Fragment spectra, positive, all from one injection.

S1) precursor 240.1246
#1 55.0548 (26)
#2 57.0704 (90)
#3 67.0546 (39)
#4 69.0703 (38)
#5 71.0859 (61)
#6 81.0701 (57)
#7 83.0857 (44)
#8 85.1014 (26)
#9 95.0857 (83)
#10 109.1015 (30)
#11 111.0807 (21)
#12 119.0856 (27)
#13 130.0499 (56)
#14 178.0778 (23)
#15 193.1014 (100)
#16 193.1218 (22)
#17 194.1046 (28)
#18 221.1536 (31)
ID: Best ion formula, uncertain: C12H18NO4+. This spectrum alone may not be enough to confirm it. RT 18 s.
Chance of each structure for C12H19NO5 [M+H-H2O]+: 2-[[(E)-hept-2-enoyl]amino]pentanedioic acid, CCCCC=CC(=O)NC(CCC(=O)O)C(=O)O 0.20; none of these 0.80
Peak assignments: 130.0499 C5H8NO3+ (C7H10O lost); 119.0856 C9H11+ (C3H7NO4 lost); 111.0807 C7H11O+ (C5H7NO3 lost); 109.1015 C8H13+ (C4H5NO4 lost); 95.0857 C7H11+ (C5H7NO4 lost); 85.1014 C6H13+ (C6H5NO4 lost); 83.0857 C6H11+ (C6H7NO4 lost); 81.0701 C6H9+ (C6H9NO4 lost); 71.0859 C5H11+ (C7H7NO4 lost); 69.0703 C5H9+ (C7H9NO4 lost); 67.0546 C5H7+ (C7H11NO4 lost); 57.0704 C4H9+ (C8H9NO4 lost); 55.0548 C4H7+ (C8H11NO4 lost)

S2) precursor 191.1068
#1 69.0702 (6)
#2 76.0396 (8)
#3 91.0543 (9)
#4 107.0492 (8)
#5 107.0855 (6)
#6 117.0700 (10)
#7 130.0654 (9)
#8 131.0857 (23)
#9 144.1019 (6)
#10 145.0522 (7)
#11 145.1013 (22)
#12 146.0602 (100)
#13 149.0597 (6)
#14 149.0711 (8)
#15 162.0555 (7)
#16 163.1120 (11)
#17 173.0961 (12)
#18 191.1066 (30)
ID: Ion formula C12H15O2+; adduct and structure open. RT 9 s.

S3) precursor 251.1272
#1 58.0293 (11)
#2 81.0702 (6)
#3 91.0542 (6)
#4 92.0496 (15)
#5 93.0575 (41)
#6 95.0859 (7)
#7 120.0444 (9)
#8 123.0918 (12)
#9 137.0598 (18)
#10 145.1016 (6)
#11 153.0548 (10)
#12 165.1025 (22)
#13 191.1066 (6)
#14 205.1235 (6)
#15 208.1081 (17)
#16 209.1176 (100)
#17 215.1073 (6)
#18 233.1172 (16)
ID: Likely magnesium adduct ion: MgC14H17N3+. RT 6 s.

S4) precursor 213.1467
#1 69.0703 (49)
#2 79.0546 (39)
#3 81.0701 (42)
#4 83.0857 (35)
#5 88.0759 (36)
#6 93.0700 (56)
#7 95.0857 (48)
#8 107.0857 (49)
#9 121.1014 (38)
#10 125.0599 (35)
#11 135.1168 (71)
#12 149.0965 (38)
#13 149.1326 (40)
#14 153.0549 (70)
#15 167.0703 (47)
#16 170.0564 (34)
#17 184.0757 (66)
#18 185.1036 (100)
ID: Fragments with one fitting formula: 149.1326 C11H17+, 135.1168 C10H15+, 93.0700 C7H9+. Formula: undetermined. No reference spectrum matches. RT 12 s.

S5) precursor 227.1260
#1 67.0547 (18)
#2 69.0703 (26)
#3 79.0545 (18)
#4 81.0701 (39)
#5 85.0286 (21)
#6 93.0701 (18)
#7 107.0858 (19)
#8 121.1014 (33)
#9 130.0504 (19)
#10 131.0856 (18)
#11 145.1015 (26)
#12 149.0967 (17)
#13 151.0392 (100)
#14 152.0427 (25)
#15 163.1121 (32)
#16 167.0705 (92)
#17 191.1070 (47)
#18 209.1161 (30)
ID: Losses from the precursor: H2O to 209.1161. Fragments with one fitting formula: 121.1014 C9H13+, 85.0286 C4H5O2+, 69.0703 C5H9+. Formula: undetermined. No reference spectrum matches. RT 18 s.

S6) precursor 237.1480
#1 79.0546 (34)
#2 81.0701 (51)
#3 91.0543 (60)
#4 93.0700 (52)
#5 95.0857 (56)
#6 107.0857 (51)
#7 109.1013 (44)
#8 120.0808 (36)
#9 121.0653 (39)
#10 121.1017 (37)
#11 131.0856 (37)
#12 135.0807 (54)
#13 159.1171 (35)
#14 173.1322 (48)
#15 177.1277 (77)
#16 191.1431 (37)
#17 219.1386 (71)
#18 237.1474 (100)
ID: Losses from the precursor: H2O to 219.1386, CH2O2 to 191.1431, C2H4O2 to 177.1277, CH2O2 + H2O to 173.1322. Fragments with one fitting formula: 173.1322 C13H17+, 159.1171 C12H15+, 135.0807 C9H11O+, 131.0856 C10H11+, 121.1017 C9H13+, 121.0653 C8H9O+, 109.1013 C8H13+, 107.0857 C8H11+, 95.0857 C7H11+, 93.0700 C7H9+, 91.0543 C7H7+, 81.0701 C6H9+, 79.0546 C6H7+. Often a marker: 91.0543 (benzyl or tropylium); isomers are possible. Formula: undetermined. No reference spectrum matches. RT 6 s.

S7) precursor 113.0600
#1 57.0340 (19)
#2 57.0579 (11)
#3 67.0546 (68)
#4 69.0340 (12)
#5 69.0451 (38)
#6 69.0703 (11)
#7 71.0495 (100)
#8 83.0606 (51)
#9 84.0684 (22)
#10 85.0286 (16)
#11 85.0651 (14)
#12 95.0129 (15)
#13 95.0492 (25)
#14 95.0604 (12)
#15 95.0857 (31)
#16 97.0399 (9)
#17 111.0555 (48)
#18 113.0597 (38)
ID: Likely formula C6H8O2 ([M+H]+, ion C6H9O2+). RT 8 s.
Peak assignments: 113.0597 C6H9O2+ precursor; 95.0492 C6H7O+ (H2O lost); 85.0651 C5H9O+ (CO lost); 85.0286 C4H5O2+ (C2H4 lost); 71.0495 C4H7O+ (C2H2O lost); 69.0703 C5H9+ (CO2 lost); 69.0340 C4H5O+ (C2H4O lost); 67.0546 C5H7+ (CH2O2 lost); 57.0340 C3H5O+ (C3H4O lost)

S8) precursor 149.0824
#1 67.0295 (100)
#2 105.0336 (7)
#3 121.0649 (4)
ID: Best ion formula, uncertain: C7H9N4+. This ion alone may not settle the call. RT 16 s.
Peak assignments: 67.0295 C3H3N2+ (C4H6N2 lost)

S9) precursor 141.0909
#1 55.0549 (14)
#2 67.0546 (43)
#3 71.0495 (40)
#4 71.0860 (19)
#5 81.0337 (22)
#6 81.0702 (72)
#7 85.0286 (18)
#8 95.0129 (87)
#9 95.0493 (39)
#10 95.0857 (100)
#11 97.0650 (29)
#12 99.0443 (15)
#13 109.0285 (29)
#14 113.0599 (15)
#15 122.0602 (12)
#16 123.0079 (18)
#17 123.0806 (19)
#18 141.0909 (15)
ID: Likely formula C8H12O2 ([M+H]+, ion C8H13O2+). RT 8 s.
Peak assignments: 141.0909 C8H13O2+ precursor; 123.0806 C8H11O+ (H2O lost); 113.0599 C6H9O2+ (C2H4 lost); 99.0443 C5H7O2+ (C3H6 lost); 97.0650 C6H9O+ (C2H4O lost); 95.0857 C7H11+ (CH2O2 lost); 95.0493 C6H7O+ (C2H6O lost); 85.0286 C4H5O2+ (C4H8 lost); 81.0702 C6H9+ (C2H4O2 lost); 81.0337 C5H5O+ (C3H8O lost); 71.0860 C5H11+ (C3H2O2 lost); 71.0495 C4H7O+ (C4H6O lost); 67.0546 C5H7+ (C3H6O2 lost); 55.0549 C4H7+ (C4H6O2 lost)

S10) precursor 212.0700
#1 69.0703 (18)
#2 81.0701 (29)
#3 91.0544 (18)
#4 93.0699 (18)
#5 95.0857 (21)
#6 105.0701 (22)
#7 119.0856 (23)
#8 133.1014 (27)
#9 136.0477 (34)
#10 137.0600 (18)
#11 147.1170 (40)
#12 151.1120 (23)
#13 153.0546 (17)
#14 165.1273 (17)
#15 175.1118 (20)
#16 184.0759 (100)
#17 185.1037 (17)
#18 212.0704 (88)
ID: Losses from the precursor: CO to 184.0759. Fragments with one fitting formula: 133.1014 C10H13+, 119.0856 C9H11+, 105.0701 C8H9+, 93.0699 C7H9+, 91.0544 C7H7+, 81.0701 C6H9+, 69.0703 C5H9+. Often a marker: 91.0544 (benzyl or tropylium); isomers are possible. Formula: undetermined. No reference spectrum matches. RT 7 s.

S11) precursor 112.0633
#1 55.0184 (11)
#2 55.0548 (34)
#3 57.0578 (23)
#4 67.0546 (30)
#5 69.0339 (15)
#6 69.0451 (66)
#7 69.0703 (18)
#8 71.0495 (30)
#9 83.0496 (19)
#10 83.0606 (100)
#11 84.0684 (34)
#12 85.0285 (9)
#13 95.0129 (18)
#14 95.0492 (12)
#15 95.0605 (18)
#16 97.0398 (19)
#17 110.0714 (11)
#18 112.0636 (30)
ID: Losses from the precursor: CO to 84.0684. Fragments with one fitting formula: 97.0398 C4H5N2O+, 95.0605 C5H7N2+, 83.0606 C4H7N2+, 83.0496 C5H7O+, 71.0495 C4H7O+, 69.0451 C3H5N2+, 69.0339 C4H5O+, 67.0546 C5H7+, 55.0548 C4H7+, 55.0184 C3H3O+. Formula: undetermined. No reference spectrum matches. RT 10 s.

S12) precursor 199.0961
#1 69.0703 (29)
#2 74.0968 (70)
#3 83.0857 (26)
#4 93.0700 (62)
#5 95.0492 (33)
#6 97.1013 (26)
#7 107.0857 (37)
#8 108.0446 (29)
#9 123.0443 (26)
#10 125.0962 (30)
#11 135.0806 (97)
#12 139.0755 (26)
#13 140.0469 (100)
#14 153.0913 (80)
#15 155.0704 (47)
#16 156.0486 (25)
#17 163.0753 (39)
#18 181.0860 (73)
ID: Likely formula C10H14O4 ([M+H]+, ion C10H15O4+). RT 17 s.
Peak assignments: 181.0860 C10H13O3+ (H2O lost); 163.0753 C10H11O2+ (2 H2O lost); 155.0704 C8H11O3+ (C2H4O lost); 153.0913 C9H13O2+ (CH2O2 lost); 140.0469 C7H8O3+•; 139.0755 C8H11O2+ (C2H4O2 lost); 135.0806 C9H11O+ (CH2O2 + H2O lost); 125.0962 C8H13O+ (C2H2O3 lost); 123.0443 C7H7O2+ (C3H8O2 lost); 107.0857 C8H11+ (C2H4O4 lost); 97.1013 C7H13+ (C3H2O4 lost); 95.0492 C6H7O+ (C4H8O3 lost); 93.0700 C7H9+ (C3H6O4 lost); 83.0857 C6H11+ (C4H4O4 lost); 69.0703 C5H9+ (C5H6O4 lost)

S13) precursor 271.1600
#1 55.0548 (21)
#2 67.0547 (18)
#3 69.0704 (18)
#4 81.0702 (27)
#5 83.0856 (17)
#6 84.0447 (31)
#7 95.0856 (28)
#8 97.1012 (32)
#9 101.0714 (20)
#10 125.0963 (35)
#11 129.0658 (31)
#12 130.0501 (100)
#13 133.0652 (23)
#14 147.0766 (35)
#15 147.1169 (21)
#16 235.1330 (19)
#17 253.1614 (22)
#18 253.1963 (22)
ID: Fragments with one fitting formula: 101.0714 C4H9N2O+, 84.0447 C4H6NO+, 69.0704 C5H9+, 67.0547 C5H7+, 55.0548 C4H7+. Often a marker: 84.0447 (glutamate or glutamine fragment); isomers are possible. Formula: undetermined. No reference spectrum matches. RT 14 s.

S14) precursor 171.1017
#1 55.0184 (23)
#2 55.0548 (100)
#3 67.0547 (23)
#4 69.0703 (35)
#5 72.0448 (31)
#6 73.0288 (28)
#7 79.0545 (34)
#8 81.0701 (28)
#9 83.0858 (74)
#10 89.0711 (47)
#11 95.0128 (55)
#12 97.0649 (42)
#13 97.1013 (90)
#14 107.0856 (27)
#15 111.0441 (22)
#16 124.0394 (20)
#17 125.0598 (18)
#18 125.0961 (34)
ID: Ion formula C9H15O3+; adduct and structure open. RT 16 s.
Chance of each structure: Azelaic acid, O=C(O)CCCCCCCC(=O)O as [M+H-H2O]+ 0.23; 3-pentan-3-yloxolane-2,5-dione, CCC(CC)C1CC(=O)OC1=O as [M+H]+ 0.04; none of these 0.73
Peak assignments: 125.0961 C8H13O+ (CH2O2 lost); 125.0598 C7H9O2+ (C2H6O lost); 111.0441 C6H7O2+ (C3H8O lost); 107.0856 C8H11+ (CH2O2 + H2O lost); 97.1013 C7H13+ (C2H2O3 lost); 97.0649 C6H9O+ (C3H6O2 lost); 83.0858 C6H11+ (C3H4O3 lost); 81.0701 C6H9+ (C3H6O3 lost); 79.0545 C6H7+ (C3H8O3 lost); 73.0288 C3H5O2+ (C6H10O lost); 69.0703 C5H9+ (C4H6O3 lost); 67.0547 C5H7+ (C4H8O3 lost); 55.0548 C4H7+ (C5H8O3 lost); 55.0184 C3H3O+ (C6H12O2 lost)

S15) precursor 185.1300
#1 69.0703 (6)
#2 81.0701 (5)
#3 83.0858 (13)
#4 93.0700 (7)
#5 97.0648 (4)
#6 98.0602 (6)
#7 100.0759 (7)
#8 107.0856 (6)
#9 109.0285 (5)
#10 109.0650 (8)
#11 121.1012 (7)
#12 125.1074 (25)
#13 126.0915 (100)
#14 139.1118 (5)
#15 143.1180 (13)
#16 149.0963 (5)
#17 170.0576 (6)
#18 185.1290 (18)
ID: Likely formula C9H16N2O2 ([M+H]+, ion C9H17N2O2+). RT 4 s.
Chance of each structure for C9H16N2O2 [M+H]+: N-[3-(2-oxopyrrolidin-1-yl)propyl]acetamide, CC(=O)NCCCN1CCCC1=O 0.36; none of these 0.64
Peak assignments: 185.1290 C9H17N2O2+ precursor; 143.1180 C7H15N2O+ (C2H2O lost); 126.0915 C7H12NO+ (C2H5NO lost); 125.1074 C7H13N2+ (C2H4O2 lost); 109.0650 C7H9O+ (C2H8N2O lost); 107.0856 C8H11+ (CH6N2O2 lost); 100.0759 C5H10NO+ (C4H7NO lost); 98.0602 C5H8NO+ (C4H9NO lost); 93.0700 C7H9+ (C2H8N2O2 lost); 83.0858 C6H11+ (C3H6N2O2 lost); 81.0701 C6H9+ (C3H8N2O2 lost); 69.0703 C5H9+ (C4H8N2O2 lost)

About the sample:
Source: Homo sapiens
MS platform: Q Exactive
Study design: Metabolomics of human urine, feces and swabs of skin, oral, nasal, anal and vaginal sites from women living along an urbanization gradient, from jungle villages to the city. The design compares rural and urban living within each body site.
Material: urine
Extract: methanol
Clinical group: healthy
Method: C18 positive ESI, Q Exactive
Dataset: Amerindians UrbanizationGradient
